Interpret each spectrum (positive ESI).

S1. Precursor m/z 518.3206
57.0701 3%, 71.0854 3%, 85.1009 2%, 86.0963 24% [C5H12N+], 95.0854 2%, 104.1068 4%, 146.9815 100% [C2H5NaO4P+], 184.0727 3%, 239.2370 2%, 257.2467 2%, 313.2729 47% [C19H37O3+], 314.2764 8%, 459.2474 15% [C21H41NaO7P+ loss of C3H9N], 460.2516 3%
Result: A weak lead: LPC 16:0, C24H50NO7P, [M+Na]+. RT = 7.0 min

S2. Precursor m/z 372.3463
81.0702 1%, 90.9768 1%, 95.0857 1%, 142.1589 7% [C9H20N+], 143.1625 2%, 283.2626 100% [C18H35O2+ loss of C4H11NO], 284.2661 19%, 310.3095 1%, 370.3673 2%, 372.3460 11% [C22H46NO3+ precursor]
Result: Likely 2-hexadecanoyloxyethyl-(2-hydroxyethyl)-dimethylazanium, CCCCCCCCCCCCCCCC(=O)OCC[N+](C)(C)CCO or a close isomer (C22H46NO3, [M]+). RT = 7.0 min.
Structure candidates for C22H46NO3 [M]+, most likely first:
- 2-hexadecanoyloxyethyl-(2-hydroxyethyl)-dimethylazanium, CCCCCCCCCCCCCCCC(=O)OCC[N+](C)(C)CCO, p=0.81
- not listed, p=0.19

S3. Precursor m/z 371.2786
57.0702 17% [C4H9+], 67.0544 14% [C5H7+], 71.0856 28% [C5H11+], 81.0699 28% [C6H9+], 95.0854 29% [C7H11+], 109.1011 20% [C8H13+], 121.1011 15% [C9H13+], 123.1166 14% [C9H15+], 135.1167 12% [C10H15+], 141.1272 42% [C9H17O+], 169.1586 57% [C11H21O+], 183.1378 100% [C11H19O2+ loss of C10H20O3], 184.1415 11%, 251.2364 46% [C17H31O+ loss of C4H8O4]
Result: A weak lead: MG 18:2;O, C21H38O5, [M+H]+. RT = 7.1 min

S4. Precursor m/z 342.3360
60.0810 2%, 105.0334 4%, 163.0751 7%, 283.2626 100% [C18H35O2+ loss of C3H9N], 284.2660 19%, 285.2691 1%, 323.1957 1%, 342.3362 12% [C21H44NO2+ precursor]
Result: Tentatively hexadecanoylcholine, CCCCCCCCCCCCCCCC(=O)OCC[N+](C)(C)C or a related isomer (C21H44NO2, [M]+). RT = 7.0 min.
Structure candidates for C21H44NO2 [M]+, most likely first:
- hexadecanoylcholine, CCCCCCCCCCCCCCCC(=O)OCC[N+](C)(C)C, p=0.67
- not listed, p=0.33

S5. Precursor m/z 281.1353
57.0701 5% [C4H9+], 64.9775 8%, 67.0543 16% [C5H7+], 69.0699 6% [C5H9+], 81.0699 21% [C6H9+], 93.0697 4% [C7H9+ loss of C6H13NaO5], 95.0855 21% [C7H11+ loss of C6H11NaO5], 97.1010 4% [C7H13+ loss of C6H9NaO5], 107.0854 4% [C8H11+ loss of C5H11NaO5], 109.1011 8% [C8H13+ loss of C5H9NaO5], 121.1011 4% [C9H13+ loss of C4H9NaO5], 123.1170 5% [C9H15+ loss of C4H7NaO5], 135.1167 4% [C10H15+ loss of C3H7NaO5], 281.1355 100% [C13H22NaO5+ precursor]
Result: Likely formula C13H22O5 ([M+Na]+, ion C13H22NaO5+). RT = 7.1 min

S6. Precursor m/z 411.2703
96.0181 21%, 97.0260 31% [C3H6NaO2+], 113.0208 15% [C3H6NaO3+], 156.0390 100%, 169.0469 68% [C6H10NaO4+], 183.0625 10% [C7H12NaO4+], 188.0287 6%, 211.0937 7% [C9H16NaO4+], 240.1328 5%, 269.1355 5% [C12H22NaO5+ loss of C9H18O], 281.1354 16% [C13H22NaO5+ loss of C8H18O], 295.1511 37% [C14H24NaO5+ loss of C7H16O], 296.1545 5%, 393.2612 5% [C21H38NaO5+ loss of H2O]
Result: Likely formula C21H40O6 ([M+Na]+, ion C21H40NaO6+). RT = 7.0 min

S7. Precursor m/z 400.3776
57.0701 2%, 311.2938 100% [C20H39O2+ loss of C4H11NO], 312.2972 20%, 313.3008 1%, 400.3779 11% [C24H50NO3+ precursor]
Result: Tentatively 2-hydroxyethyl-dimethyl-(2-octadecanoyloxyethyl)azanium, CCCCCCCCCCCCCCCCCC(=O)OCC[N+](C)(C)CCO or a related isomer (C24H50NO3, [M]+). RT = 7.4 min.
Structure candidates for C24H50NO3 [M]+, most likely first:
- 2-hydroxyethyl-dimethyl-(2-octadecanoyloxyethyl)azanium, CCCCCCCCCCCCCCCCCC(=O)OCC[N+](C)(C)CCO, p=0.59
- not listed, p=0.41

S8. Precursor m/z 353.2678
67.0543 58% [C5H7+], 69.0700 60% [C5H9+], 71.0855 82% [C5H11+], 81.0699 81% [C6H9+], 83.0855 50% [C6H11+], 90.9766 53%, 95.0855 100% [C7H11+], 109.1012 64% [C8H13+], 121.1013 54% [C9H13+], 135.1168 45% [C10H15+], 153.1272 86% [C10H17O+], 169.1582 46% [C11H21O+ loss of C10H16O3], 183.1378 50% [C11H19O2+ loss of C10H18O2], 351.2497 84%
Result: A weak lead: MG 18:2;O, C21H38O5, [M+H-H2O]+. RT = 7.0 min

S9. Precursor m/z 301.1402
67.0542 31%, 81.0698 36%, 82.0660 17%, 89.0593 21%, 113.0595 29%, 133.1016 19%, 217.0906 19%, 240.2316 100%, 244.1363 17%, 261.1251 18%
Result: Fragments with one fitting formula: 133.1016 C10H13+, 89.0593 C4H9O2+, 81.0698 C6H9+, 67.0542 C5H7+. Commonly read as 89.0593 (polyethylene glycol unit), though other structures fit. RT = 7.4 min

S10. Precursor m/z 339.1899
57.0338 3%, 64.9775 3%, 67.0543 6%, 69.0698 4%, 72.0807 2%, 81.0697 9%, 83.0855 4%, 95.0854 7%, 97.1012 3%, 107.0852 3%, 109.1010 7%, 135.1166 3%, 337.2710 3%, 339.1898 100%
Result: Fragments with one fitting formula: 135.1166 C10H15+, 109.1010 C8H13+, 107.0852 C8H11+, 97.1012 C7H13+, 95.0854 C7H11+, 83.0855 C6H11+, 81.0697 C6H9+, 72.0807 C4H10N+, 69.0698 C5H9+, 67.0543 C5H7+, 57.0338 C3H5O+. RT = 7.1 min

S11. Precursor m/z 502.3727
67.0543 65% [C5H7+], 69.0700 36% [C5H9+], 79.0540 24% [C6H7+], 81.0698 100% [C6H9+], 83.0856 29% [C6H11+], 89.0595 25%, 93.0699 49% [C7H9+], 95.0854 89% [C7H11+], 107.0852 35% [C8H11+], 109.1010 42% [C8H13+], 119.0853 25% [C9H11+], 121.1010 30% [C9H13+], 147.1159 24% [C11H15+], 375.1704 31%
Result: Likely formula C27H48O7 ([M+NH4]+, ion C27H52NO7+). RT = 7.3 min

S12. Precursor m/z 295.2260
67.0543 33% [C5H7+], 71.0855 63% [C5H11+], 79.0542 23% [C6H7+], 81.0698 53% [C6H9+], 90.9766 32%, 93.0698 55% [C7H9+], 95.0854 33% [C7H11+], 99.0803 67% [C6H11O+ loss of C12H20O2], 107.0854 41% [C8H11+ loss of C10H20O3], 121.1011 43% [C9H13+ loss of C9H18O3], 135.1167 51% [C10H15+ loss of C8H16O3], 151.1114 22% [C10H15O+ loss of C8H16O2], 179.1428 100% [C12H19O+ loss of C6H12O2], 277.2157 29% [C18H29O2+ loss of H2O]
Result: A weak lead: FA 18:3;O, C18H30O3, [M+H]+. RT = 7.0 min

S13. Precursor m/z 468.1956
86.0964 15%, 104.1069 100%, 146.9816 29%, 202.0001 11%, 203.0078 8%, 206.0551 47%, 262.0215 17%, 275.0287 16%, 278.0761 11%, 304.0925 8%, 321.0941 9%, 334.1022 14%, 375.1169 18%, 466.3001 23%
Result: Fragments with one fitting formula: 104.1069 C5H14NO+, 86.0964 C5H12N+. Commonly read as 104.1069 (choline), though other structures fit. RT = 7.4 min

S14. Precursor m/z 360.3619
58.0654 9% [C3H8N+], 60.0446 2%, 62.9819 6%, 90.9766 11%, 91.0542 33% [C7H7+], 129.0181 10%, 158.9639 2%, 163.0749 5%, 185.0804 3%, 243.0970 8%, 257.1122 4%, 268.2997 25% [C18H38N+ loss of C7H8], 269.3025 6%, 360.3616 100% [C25H46N+ precursor]
Result: Tentatively Cetalkonium, CCCCCCCCCCCCCCCC[N+](C)(C)Cc1ccccc1 or a related isomer (C25H46N, [M]+). RT = 7.3 min.
Structure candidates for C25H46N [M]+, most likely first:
- Cetalkonium, CCCCCCCCCCCCCCCC[N+](C)(C)Cc1ccccc1, p=0.56
- not listed, p=0.44

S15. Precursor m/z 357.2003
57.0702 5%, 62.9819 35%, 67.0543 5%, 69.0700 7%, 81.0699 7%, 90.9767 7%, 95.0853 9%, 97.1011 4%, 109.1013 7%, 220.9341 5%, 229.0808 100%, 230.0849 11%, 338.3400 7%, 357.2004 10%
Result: Fragments with one fitting formula: 109.1013 C8H13+, 95.0853 C7H11+, 81.0699 C6H9+, 69.0700 C5H9+. RT = 7.0 min

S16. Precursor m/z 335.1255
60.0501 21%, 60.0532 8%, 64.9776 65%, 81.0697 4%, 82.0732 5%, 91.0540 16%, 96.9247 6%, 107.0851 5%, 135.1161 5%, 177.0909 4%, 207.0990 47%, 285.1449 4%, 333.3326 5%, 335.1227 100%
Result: Fragments with one fitting formula: 135.1161 C10H15+, 107.0851 C8H11+, 91.0540 C7H7+, 81.0697 C6H9+. Commonly read as 91.0540 (benzyl or tropylium), though other structures fit. RT = 7.5 min

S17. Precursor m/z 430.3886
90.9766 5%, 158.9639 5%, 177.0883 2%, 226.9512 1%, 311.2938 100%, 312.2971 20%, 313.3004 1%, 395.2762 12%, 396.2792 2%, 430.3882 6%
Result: Formula candidates: C25H52NO4+, score 0.31. RT = 7.3 min

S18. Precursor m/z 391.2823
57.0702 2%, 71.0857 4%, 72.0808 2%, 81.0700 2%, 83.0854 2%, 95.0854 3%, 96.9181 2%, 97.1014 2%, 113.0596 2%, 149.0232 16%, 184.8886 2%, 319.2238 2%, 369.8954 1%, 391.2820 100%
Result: Fragments with one fitting formula: 113.0596 C6H9O2+, 97.1014 C7H13+, 95.0854 C7H11+, 83.0854 C6H11+, 81.0700 C6H9+, 72.0808 C4H10N+, 71.0857 C5H11+, 57.0702 C4H9+. RT = 7.4 min

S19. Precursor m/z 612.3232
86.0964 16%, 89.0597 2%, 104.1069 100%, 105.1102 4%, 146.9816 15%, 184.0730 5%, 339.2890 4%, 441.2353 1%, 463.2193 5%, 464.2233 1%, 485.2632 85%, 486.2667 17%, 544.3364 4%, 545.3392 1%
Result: Fragments with one fitting formula: 104.1069 C5H14NO+, 86.0964 C5H12N+. Commonly read as 104.1069 (choline), though other structures fit. RT = 7.4 min

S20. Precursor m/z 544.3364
69.0699 2%, 81.0699 2%, 83.0856 2%, 86.0964 23% [C5H12N+], 95.0855 3%, 97.1010 2%, 104.1067 2%, 146.9816 100% [C2H5NaO4P+], 147.9847 2%, 339.2887 39% [C21H39O3+], 340.2916 8%, 361.2695 2%, 485.2624 13% [C23H43NaO7P+ loss of C3H9N], 486.2686 2%
Result: Likely the lipid LPC 18:1 (C26H52NO7P, [M+Na]+). RT = 7.2 min

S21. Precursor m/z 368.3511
60.0799 1%, 69.0688 2%, 83.0843 1%, 86.0949 2%, 95.0841 1%, 309.2781 100% [C20H37O2+ loss of C3H9N], 310.2816 19%, 324.3254 98% [C21H42NO+ loss of C2H4O], 325.3291 9%, 368.3521 11% [C23H46NO2+ precursor]
Result: Likely formula C23H46NO2 ([M]+, ion C23H46NO2+). RT = 7.1 min

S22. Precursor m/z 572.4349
55.0545 2%, 57.0702 15% [C4H9+], 71.0856 22% [C5H11+], 73.0647 8% [C4H9O+], 85.1012 24% [C6H13+], 87.0440 8% [C4H7O2+], 89.0596 100% [C4H9O2+], 99.1167 4% [C7H15+], 117.0906 6% [C6H13O2+], 133.0859 33% [C6H13O3+], 177.1124 9% [C8H17O4+], 184.0735 9%, 215.1275 22% [C11H19O4+], 283.2630 18% [C18H35O2+]
Result: Tentatively CCCCCCCCCCOCCOCCOCCOCCOCCOCCOCCOCCOCCO or a related isomer (C28H58O10, [M+NH4]+). RT = 7.1 min.
Structure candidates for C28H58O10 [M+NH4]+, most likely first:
- CCCCCCCCCCOCCOCCOCCOCCOCCOCCOCCOCCOCCO, p=0.52
- CC(C)CCCCCCCOCCOCCOCCOCCOCCOCCOCCOCCOCCO, p=0.04
- not listed, p=0.44

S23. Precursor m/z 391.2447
57.0703 3% [C4H9+], 59.9402 3%, 67.0543 3% [C5H7+], 71.0855 2% [C5H11+], 81.0699 5% [C6H9+], 95.0854 4% [C7H11+], 109.1012 5% [C8H13+], 121.1010 3% [C9H13+], 123.1164 4% [C9H15+], 135.1166 3% [C10H15+], 149.0233 8% [C8H5O3+], 245.2259 5% [C18H29+ loss of C3H7NaO5], 263.2365 4% [C18H31O+ loss of C3H5NaO4], 391.2448 100% [C21H36NaO5+ precursor]
Result: Ion formula probably C21H36NaO5+. This spectrum alone may not be enough to confirm it. RT = 6.9 min

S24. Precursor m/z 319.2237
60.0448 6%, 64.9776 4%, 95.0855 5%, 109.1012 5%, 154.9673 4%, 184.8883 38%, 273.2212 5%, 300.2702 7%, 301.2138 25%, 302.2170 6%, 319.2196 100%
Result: Losses from the precursor: H2O to 301.2138. Fragments with one fitting formula: 109.1012 C8H13+, 95.0855 C7H11+, 60.0448 C2H6NO+. RT = 6.9 min

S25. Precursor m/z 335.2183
64.9776 12%, 67.0543 4%, 69.0699 7% [C5H9+], 81.0698 8% [C6H9+], 95.0855 11% [C7H11+], 109.1013 3%, 135.1167 4%, 195.0991 7% [C9H16NaO3+ loss of C9H16O], 207.0988 100% [C10H16NaO3+ loss of C8H16O], 208.1022 8%, 247.1296 17% [C13H20NaO3+ loss of C5H12O], 308.2574 4%, 333.2025 4%, 335.2185 88% [C18H32NaO4+ precursor]
Result: Ion formula probably C18H32NaO4+. RT = 7.0 min

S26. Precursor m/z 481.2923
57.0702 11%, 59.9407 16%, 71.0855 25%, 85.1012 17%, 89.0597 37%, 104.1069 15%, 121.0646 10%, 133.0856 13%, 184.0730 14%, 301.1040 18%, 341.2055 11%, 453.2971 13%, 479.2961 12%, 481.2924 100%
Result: Losses from the precursor: CO to 453.2971. Fragments with one fitting formula: 104.1069 C5H14NO+, 89.0597 C4H9O2+, 85.1012 C6H13+, 71.0855 C5H11+, 57.0702 C4H9+. Commonly read as 104.1069 (choline), 89.0597 (polyethylene glycol unit), though other structures fit. RT = 7.5 min

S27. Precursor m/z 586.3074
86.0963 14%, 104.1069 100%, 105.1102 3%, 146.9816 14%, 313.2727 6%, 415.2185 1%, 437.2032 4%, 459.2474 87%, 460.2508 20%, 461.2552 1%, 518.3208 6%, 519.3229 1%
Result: Fragments with one fitting formula: 104.1069 C5H14NO+, 86.0963 C5H12N+. Commonly read as 104.1069 (choline), though other structures fit. RT = 7.1 min

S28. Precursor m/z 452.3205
57.0701 9% [C4H9+ (*CCCC)], 89.0596 100% [C4H9O2+], 101.0959 21% [C6H13O+ (*CCOCCCC)], 107.0701 22% [C4H11O3+], 111.0437 10% [C6H7O2+], 145.1221 71% [C8H17O2+ (*CCOCCOCCCC)], 155.0700 84% [C8H11O3+], 157.0857 18% [C8H13O3+], 163.1326 94% [C8H19O3+ (*OCCOCCOCCCC)], 173.0806 17% [C8H13O4+], 217.1067 26% [C10H17O5+], 255.1583 15%, 261.1325 13%, 317.1950 22%
Result: [M+NH4]+ of C22H42O8, probably Bis[2-(2-butoxyethoxy)ethyl] hexandioate, CCCCOCCOCCOC(=O)CCCCC(=O)OCCOCCOCCCC. RT = 6.9 min.
Structure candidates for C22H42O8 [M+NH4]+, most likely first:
- Bis[2-(2-butoxyethoxy)ethyl] hexandioate, CCCCOCCOCCOC(=O)CCCCC(=O)OCCOCCOCCCC, p=0.71
- bis[2-(2-butoxyethoxy)ethyl] 2-propylpropanedioate, CCCCOCCOCCOC(=O)C(CCC)C(=O)OCCOCCOCCCC, p=0.03
- not listed, p=0.26

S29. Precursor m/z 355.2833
67.0543 51% [C5H7+], 69.0699 29% [C5H9+], 81.0698 96% [C6H9+], 83.0854 41% [C6H11+], 95.0854 100% [C7H11+], 97.1011 34% [C7H13+], 109.1011 70% [C8H13+], 121.1011 37% [C9H13+], 123.1167 41% [C9H15+], 133.1010 32% [C10H13+], 135.1166 27% [C10H15+], 161.1321 28% [C12H17+ loss of C9H22O4], 245.2258 42% [C18H29+ loss of C3H10O4], 263.2364 31% [C18H31O+ loss of C3H8O3]
Result: Likely formula C21H38O4 ([M+H]+, ion C21H39O4+). RT = 6.9 min

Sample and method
The study covers: Aspergillus, Cladosporium
Acquired on: Q Exactive Plus
Preparation in this study: Fungal cultures extracted with chloroform:methanol; LC-MS/MS on a Q Exactive Plus.
Sample: extract: chloroform:methanol; method: Q Exactive Plus
Project: Molecular Networking of coculture Aspergillus spp. NCA257, NCA276 and Cladosporium sp. NCA273
Tags: metabolomics
